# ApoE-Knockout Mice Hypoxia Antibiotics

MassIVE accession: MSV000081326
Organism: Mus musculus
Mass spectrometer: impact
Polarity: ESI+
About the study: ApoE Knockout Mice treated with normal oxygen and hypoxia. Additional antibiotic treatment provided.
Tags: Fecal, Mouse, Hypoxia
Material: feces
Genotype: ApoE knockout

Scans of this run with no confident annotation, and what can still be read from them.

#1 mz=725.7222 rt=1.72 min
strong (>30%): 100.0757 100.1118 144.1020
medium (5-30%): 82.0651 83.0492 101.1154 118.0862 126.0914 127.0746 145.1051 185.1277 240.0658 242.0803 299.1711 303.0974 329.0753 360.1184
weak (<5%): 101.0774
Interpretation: Low-mass fragments fit 144.1020 C7H14NO2+, 126.0914 C7H12NO+, 118.0862 C5H12NO2+, 100.1118 C6H14N+, 100.0757 C5H10NO+, 83.0492 C5H7O+, 82.0651 C5H8N+.

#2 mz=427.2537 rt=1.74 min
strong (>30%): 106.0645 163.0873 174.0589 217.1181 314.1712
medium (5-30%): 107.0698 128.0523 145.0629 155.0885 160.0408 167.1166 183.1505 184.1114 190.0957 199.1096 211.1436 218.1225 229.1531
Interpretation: Tentative composition C20H35N4O6+.
Annotated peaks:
  m/z 106.0645 C7H8N+
  m/z 145.0629 C8H7N3+•
  m/z 167.1166 C9H15N2O+
  m/z 184.1114 C13H14N+
  m/z 199.1096 C12H13N3+•
  m/z 211.1436 C11H19N2O2+
  m/z 217.1181 C9H17N2O4+
  m/z 229.1531 C11H21N2O3+
  m/z 314.1712 C14H24N3O5+

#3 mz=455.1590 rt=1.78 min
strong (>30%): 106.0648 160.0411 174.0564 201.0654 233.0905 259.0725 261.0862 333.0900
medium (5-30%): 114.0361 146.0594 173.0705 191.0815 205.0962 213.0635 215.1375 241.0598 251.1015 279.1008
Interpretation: Ion C19H27N4O7S+, likely [M+H]+ of C19H26N4O7S; structure open.
Annotated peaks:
  m/z 106.0648 C7H8N+
  m/z 114.0361 C5H8NS+
  m/z 146.0594 C9H8NO+
  m/z 173.0705 C10H9N2O+
  m/z 191.0815 C10H11N2O2+
  m/z 205.0962 C11H13N2O2+
  m/z 213.0635 C9H11NO5+•
  m/z 215.1375 C10H19N2O3+
  m/z 233.0905 C12H13N2O3+
  m/z 251.1015 C12H15N2O4+
  m/z 333.0900 C16H17N2O4S+
Chance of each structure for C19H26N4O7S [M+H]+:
  0.15 CC1(C)SC(C(NC(=O)C(N)c2ccccc2)C(=O)NC(CO)C(=O)O)NC1C(=O)O (in silico)
  0.85 not listed

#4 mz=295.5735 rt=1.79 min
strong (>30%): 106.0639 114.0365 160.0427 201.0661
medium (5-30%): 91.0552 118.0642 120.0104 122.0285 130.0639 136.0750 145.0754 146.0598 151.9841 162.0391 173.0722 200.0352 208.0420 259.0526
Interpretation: Not annotated.

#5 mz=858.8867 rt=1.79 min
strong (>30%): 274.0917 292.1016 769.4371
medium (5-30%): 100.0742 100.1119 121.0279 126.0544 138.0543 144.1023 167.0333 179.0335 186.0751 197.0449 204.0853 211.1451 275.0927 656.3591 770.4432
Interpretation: Low-mass fragments fit 144.1023 C7H14NO2+, 100.1119 C6H14N+.

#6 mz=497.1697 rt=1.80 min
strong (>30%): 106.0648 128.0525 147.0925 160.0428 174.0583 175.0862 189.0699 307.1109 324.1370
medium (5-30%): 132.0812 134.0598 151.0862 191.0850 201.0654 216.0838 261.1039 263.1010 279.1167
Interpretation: Probably not a sample metabolite as such: calcium adduct ion, CaC17H35N3O9S+.

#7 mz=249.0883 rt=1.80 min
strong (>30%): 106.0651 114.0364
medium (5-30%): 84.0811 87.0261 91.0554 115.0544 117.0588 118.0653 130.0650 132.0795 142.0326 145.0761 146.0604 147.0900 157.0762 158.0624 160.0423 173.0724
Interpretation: Low-mass fragments fit 157.0762 C10H9N2+, 145.0761 C9H9N2+, 130.0650 C9H8N+, 118.0653 C8H8N+, 115.0544 C9H7+, 106.0651 C7H8N+, 84.0811 C5H10N+. Commonly read as 130.0650 (indole methylene), though other structures fit.

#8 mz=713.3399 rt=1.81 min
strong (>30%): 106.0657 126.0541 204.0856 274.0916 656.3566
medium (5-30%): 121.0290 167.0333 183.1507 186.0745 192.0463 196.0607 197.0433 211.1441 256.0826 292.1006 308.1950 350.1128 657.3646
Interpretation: Low-mass fragments fit 106.0657 C7H8N+.

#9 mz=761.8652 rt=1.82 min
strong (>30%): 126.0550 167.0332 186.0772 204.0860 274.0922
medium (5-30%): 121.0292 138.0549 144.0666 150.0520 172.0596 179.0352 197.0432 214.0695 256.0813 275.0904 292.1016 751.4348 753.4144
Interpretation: Low-mass fragments fit 138.0549 C7H8NO2+, 126.0550 C6H8NO2+.

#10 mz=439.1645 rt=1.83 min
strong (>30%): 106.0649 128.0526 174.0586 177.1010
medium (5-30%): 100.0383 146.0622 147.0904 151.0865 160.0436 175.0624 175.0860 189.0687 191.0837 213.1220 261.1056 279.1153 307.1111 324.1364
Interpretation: Ion C19H27N4O6S+, likely [M+H]+ of C19H26N4O6S; structure open. Class: Carboxylic acids and derivatives. This scan alone may not settle the call.
Annotated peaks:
  m/z 100.0383 C4H6NO2+
  m/z 106.0649 C7H8N+
  m/z 128.0526 C6H10NS+
  m/z 147.0904 C9H11N2+
  m/z 151.0865 C8H11N2O+
  m/z 174.0586 C7H12NO2S+
  m/z 175.0860 C10H11N2O+
  m/z 177.1010 C10H13N2O+
  m/z 191.0837 C7H15N2O2S+
  m/z 213.1220 C10H17N2O3+
  m/z 261.1056 C14H17N2OS+
  m/z 279.1153 C14H19N2O2S+
  m/z 307.1111 C15H19N2O3S+
  m/z 324.1364 C15H22N3O3S+

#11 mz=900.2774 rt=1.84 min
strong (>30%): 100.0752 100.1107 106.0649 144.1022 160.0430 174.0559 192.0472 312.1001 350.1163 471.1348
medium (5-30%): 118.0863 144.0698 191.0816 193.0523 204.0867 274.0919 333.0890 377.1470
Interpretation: Low-mass fragments fit 144.1022 C7H14NO2+, 118.0863 C5H12NO2+, 106.0649 C7H8N+.

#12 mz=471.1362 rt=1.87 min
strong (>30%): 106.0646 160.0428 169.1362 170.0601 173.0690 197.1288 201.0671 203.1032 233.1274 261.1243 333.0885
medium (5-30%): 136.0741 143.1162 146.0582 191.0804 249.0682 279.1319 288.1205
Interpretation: Tentative composition C19H27N4O6S2+.
Annotated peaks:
  m/z 106.0646 C7H8N+
  m/z 136.0741 C6H8N4+•
  m/z 146.0582 C7H6N4+•
  m/z 160.0428 C6H10NO2S+
  m/z 170.0601 C11H8NO+
  m/z 191.0804 C10H11N2O2+
  m/z 197.1288 C10H17N2O2+
  m/z 203.1032 C8H15N2O4+
  m/z 233.1274 C13H17N2O2+
  m/z 249.0682 C12H13N2O2S+
  m/z 261.1243 C17H15N3+•
Chance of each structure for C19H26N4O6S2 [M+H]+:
  0.17 CC1(C)SC(C(NC(=O)C(N)c2ccccc2)C(=O)NC(CS)C(=O)O)NC1C(=O)O (in silico)
  0.83 not listed

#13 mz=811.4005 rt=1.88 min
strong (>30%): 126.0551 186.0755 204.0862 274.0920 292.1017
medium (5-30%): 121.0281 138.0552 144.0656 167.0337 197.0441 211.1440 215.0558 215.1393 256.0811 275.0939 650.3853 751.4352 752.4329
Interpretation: Low-mass fragments fit 144.0656 C6H10NO3+, 138.0552 C7H8NO2+, 126.0551 C6H8NO2+.

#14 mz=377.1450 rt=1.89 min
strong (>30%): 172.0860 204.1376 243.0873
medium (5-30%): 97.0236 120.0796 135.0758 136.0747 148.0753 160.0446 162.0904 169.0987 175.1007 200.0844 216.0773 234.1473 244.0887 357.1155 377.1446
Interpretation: [M+H]+ of C17H20N4O6; best candidate, uncertain: Riboflavin, Cc1cc2nc3c(=O)[nH]c(=O)nc-3n(CC(O)C(O)C(O)CO)c2cc1C.
Annotated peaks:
  m/z 120.0796 C8H10N+
  m/z 135.0758 C4H11N2O3+
  m/z 136.0747 C8H10NO+
  m/z 148.0753 C9H10NO+
  m/z 162.0904 C10H12NO+
  m/z 172.0860 C10H10N3+
  m/z 204.1376 C13H18NO+
  m/z 243.0873 C12H11N4O2+
  m/z 377.1446 C17H21N4O6+ (precursor)
Chance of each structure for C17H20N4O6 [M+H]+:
  0.58 Riboflavin, Cc1cc2nc3c(=O)[nH]c(=O)nc-3n(CC(O)C(O)C(O)CO)c2cc1C
  0.07 Cc1ccc2c(nc3c(=O)[nH]c(=O)nc-3n2CC(O)C(O)C(O)CO)c1C
  0.35 not listed

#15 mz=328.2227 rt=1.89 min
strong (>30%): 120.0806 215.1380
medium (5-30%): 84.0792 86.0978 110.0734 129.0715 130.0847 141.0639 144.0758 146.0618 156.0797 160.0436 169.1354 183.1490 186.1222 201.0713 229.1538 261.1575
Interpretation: Ion C16H30N3O4+, likely [M+H]+ of C16H29N3O4; structure open.
Annotated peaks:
  m/z 120.0806 C8H10N+
  m/z 144.0758 C5H10N3O2+
  m/z 156.0797 C11H10N+
  m/z 183.1490 C10H19N2O+
  m/z 215.1380 C10H19N2O3+
  m/z 229.1538 C11H21N2O3+ loss of C5H9NO
Chance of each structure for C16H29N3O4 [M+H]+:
  0.07 Leu-Pro-Val, CC(C)CC(N)C(=O)N1CCCC1C(=O)NC(C(=O)O)C(C)C
  0.06 Ile-Pro-Val, CCC(C)C(N)C(=O)N1CCCC1C(=O)NC(C(=O)O)C(C)C
  0.87 not listed

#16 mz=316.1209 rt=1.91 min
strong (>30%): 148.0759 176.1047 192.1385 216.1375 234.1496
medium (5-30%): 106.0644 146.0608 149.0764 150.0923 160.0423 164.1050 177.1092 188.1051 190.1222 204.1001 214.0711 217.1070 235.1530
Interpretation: Low-mass fragments fit 106.0644 C7H8N+. Tentative formulas, best first: C14H22NO5S+ 0.18.

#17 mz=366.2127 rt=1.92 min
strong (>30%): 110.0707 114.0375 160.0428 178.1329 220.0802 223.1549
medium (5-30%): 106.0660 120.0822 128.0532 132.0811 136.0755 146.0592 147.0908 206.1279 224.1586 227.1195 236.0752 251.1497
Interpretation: Tentative composition C17H28N5O4+.
Annotated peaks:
  m/z 110.0707 C5H8N3+
  m/z 132.0811 C9H10N+
  m/z 136.0755 C8H10NO+
  m/z 146.0592 C9H8NO+
  m/z 147.0908 C9H11N2+
  m/z 178.1329 C10H16N3+
  m/z 206.1279 C11H16N3O+
  m/z 223.1549 C11H19N4O+
  m/z 251.1497 C12H19N4O2+
Chance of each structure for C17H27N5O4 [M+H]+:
  0.20 CCC(C)C(NC(=O)C(N)Cc1cnc[nH]1)C(=O)N1CCCC1C(=O)O
  0.11 CCC(C)C(N)C(=O)NC(Cc1cnc[nH]1)C(=O)N1CCCC1C(=O)O
  0.11 CC(C)CC(NC(=O)C(N)Cc1cnc[nH]1)C(=O)N1CCCC1C(=O)O
  0.04 CC(C)CC(N)C(=O)NC(Cc1cnc[nH]1)C(=O)N1CCCC1C(=O)O
  0.04 CC(C)CC(NC(=O)C1CCCN1C(=O)C(N)Cc1cnc[nH]1)C(=O)O
  0.50 not listed

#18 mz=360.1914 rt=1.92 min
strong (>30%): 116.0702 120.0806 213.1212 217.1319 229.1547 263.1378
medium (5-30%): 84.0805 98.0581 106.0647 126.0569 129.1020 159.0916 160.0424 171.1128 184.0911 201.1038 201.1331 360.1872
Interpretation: Ion C19H26N3O4+, likely [M+H]+ of C19H25N3O4; structure open.
Annotated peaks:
  m/z 84.0805 C5H10N+
  m/z 106.0647 C7H8N+
  m/z 116.0702 C5H10NO2+
  m/z 120.0806 C8H10N+
  m/z 129.1020 C6H13N2O+
  m/z 159.0916 C10H11N2+
  m/z 171.1128 C8H15N2O2+
  m/z 229.1547 C11H21N2O3+
  m/z 263.1378 C14H19N2O3+ loss of C5H7NO
  m/z 360.1872 C19H26N3O4+ (precursor)
Chance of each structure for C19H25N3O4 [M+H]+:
  0.18 Phe-Pro-Pro, NC(Cc1ccccc1)C(=O)N1CCCC1C(=O)N1CCCC1C(=O)O
  0.03 Pro-Phe-Pro, O=C(NC(Cc1ccccc1)C(=O)N1CCCC1C(=O)O)C1CCCN1
  0.79 not listed

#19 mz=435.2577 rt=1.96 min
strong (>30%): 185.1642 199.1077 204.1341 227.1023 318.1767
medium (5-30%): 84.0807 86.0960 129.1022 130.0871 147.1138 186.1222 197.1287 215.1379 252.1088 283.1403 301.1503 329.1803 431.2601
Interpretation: Tentative composition C22H35N4O5+. This scan alone may not settle the call.
Annotated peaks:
  m/z 84.0807 C5H10N+
  m/z 86.0960 C5H12N+
  m/z 129.1022 C6H13N2O+
  m/z 185.1642 C10H21N2O+
  m/z 197.1287 C10H17N2O2+
  m/z 199.1077 C9H15N2O3+
  m/z 204.1341 C8H18N3O3+
  m/z 215.1379 C10H19N2O3+
  m/z 227.1023 C10H15N2O4+
  m/z 252.1088 C12H16N2O4+•
  m/z 283.1403 C12H19N4O4+
  m/z 301.1503 C12H21N4O5+
  m/z 329.1803 C14H25N4O5+

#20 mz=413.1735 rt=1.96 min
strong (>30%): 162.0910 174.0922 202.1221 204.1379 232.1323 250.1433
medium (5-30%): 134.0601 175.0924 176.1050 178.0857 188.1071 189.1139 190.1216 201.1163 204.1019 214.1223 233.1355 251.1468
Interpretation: Tentative composition C19H29N2O6S+. This scan alone may not settle the call.
Annotated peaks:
  m/z 134.0601 C8H8NO+
  m/z 162.0910 C10H12NO+
  m/z 178.0857 C10H12NO2+
  m/z 188.1071 C12H14NO+
  m/z 190.1216 C12H16NO+
  m/z 202.1221 C13H16NO+
  m/z 204.1019 C12H14NO2+
  m/z 204.1379 C13H18NO+
  m/z 214.1223 C14H16NO+
  m/z 232.1323 C14H18NO2+
  m/z 250.1433 C14H20NO3+

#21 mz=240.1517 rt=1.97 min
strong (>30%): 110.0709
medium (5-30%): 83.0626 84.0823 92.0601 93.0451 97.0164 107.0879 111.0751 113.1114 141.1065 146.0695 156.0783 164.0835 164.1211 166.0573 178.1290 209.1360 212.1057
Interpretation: Low-mass fragments fit 110.0709 C5H8N3+. Commonly read as 110.0709 (histidine immonium), though other structures fit.

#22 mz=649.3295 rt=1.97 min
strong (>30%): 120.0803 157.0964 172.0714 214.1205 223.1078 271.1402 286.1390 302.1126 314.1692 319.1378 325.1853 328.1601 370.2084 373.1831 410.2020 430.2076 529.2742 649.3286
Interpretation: Low-mass fragments fit 120.0803 C8H10N+. Commonly read as 120.0803 (phenylalanine immonium), though other structures fit. Tentative formulas, best first: C28H49N4O13+ 0.12.

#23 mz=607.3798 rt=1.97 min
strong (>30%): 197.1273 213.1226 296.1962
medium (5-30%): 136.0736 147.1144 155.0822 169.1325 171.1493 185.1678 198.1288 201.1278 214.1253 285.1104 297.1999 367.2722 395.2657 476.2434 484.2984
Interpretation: Tentatively CC(C)C(NC(=O)C1CCCN1)C(=O)NC(C(=O)NC(C(=O)N1CCCC1C(=O)N1CCCC1C(=O)O)C(C)C)C(C)C or a related isomer (C30H50N6O7, [M+H]+). Class: Polypeptides.
Annotated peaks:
  m/z 169.1325 C9H17N2O+
  m/z 171.1493 C9H19N2O+
  m/z 197.1273 C10H17N2O2+
  m/z 201.1278 C14H17O+
  m/z 213.1226 C10H17N2O3+
  m/z 296.1962 C15H26N3O3+
Chance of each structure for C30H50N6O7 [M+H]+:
  0.59 CC(C)C(NC(=O)C1CCCN1)C(=O)NC(C(=O)NC(C(=O)N1CCCC1C(=O)N1CCCC1C(=O)O)C(C)C)C(C)C
  0.04 CC(C)C(N)C(=O)N1CCCC1C(=O)NC(C(=O)NC(C(=O)N1CCCC1C(=O)N1CCCC1C(=O)O)C(C)C)C(C)C (in silico)
  0.37 not listed

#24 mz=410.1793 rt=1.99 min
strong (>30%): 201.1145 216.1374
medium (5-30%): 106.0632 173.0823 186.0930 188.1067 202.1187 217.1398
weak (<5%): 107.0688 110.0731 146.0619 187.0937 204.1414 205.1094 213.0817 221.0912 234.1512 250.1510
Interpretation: Tentative composition C20H28NO8+. This scan alone may not settle the call.
Annotated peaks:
  m/z 188.1067 C12H14NO+
  m/z 201.1145 C13H15NO+•
  m/z 216.1374 C14H18NO+

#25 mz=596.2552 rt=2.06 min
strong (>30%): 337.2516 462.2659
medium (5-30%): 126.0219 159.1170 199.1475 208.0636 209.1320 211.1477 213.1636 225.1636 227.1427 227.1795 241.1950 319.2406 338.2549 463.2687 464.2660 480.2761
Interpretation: Tentatively 3-Sulfocholyltaurine, CC(CCC(=O)NCCS(=O)(=O)O)C1CCC2C3C(O)CC4CC(OS(=O)(=O)O)CCC4(C)C3CC(O)C12C or a related isomer (C26H45NO10S2, [M+H]+). Class: Steroids and steroid derivatives.
Annotated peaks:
  m/z 126.0219 C2H8NO3S+
  m/z 159.1170 C12H15+
  m/z 199.1475 C15H19+
  m/z 208.0636 C7H14NO4S+
  m/z 209.1320 C16H17+
  m/z 211.1477 C16H19+
  m/z 213.1636 C16H21+
  m/z 225.1636 C17H21+
  m/z 227.1427 C16H19O+
  m/z 227.1795 C17H23+
  m/z 241.1950 C18H25+
  m/z 319.2406 C24H31+
  m/z 337.2516 C24H33O+
  m/z 464.2660 C22H42NO7S+
Chance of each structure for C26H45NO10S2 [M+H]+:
  0.40 3-Sulfocholyltaurine, CC(CCC(=O)NCCS(=O)(=O)O)C1CCC2C3C(O)CC4CC(OS(=O)(=O)O)CCC4(C)C3CC(O)C12C
  0.13 CC(CCC(=O)NCCS(=O)(=O)O)C1CCC2C3C(OS(=O)(=O)O)CC4CC(O)CCC4(C)C3CC(O)C12C
  0.06 CC(CCC(=O)NCCS(=O)(=O)O)C1CCC2C3C(OS(=O)(=O)O)C(O)C4CC(O)CCC4(C)C3CCC12C
  0.41 not listed
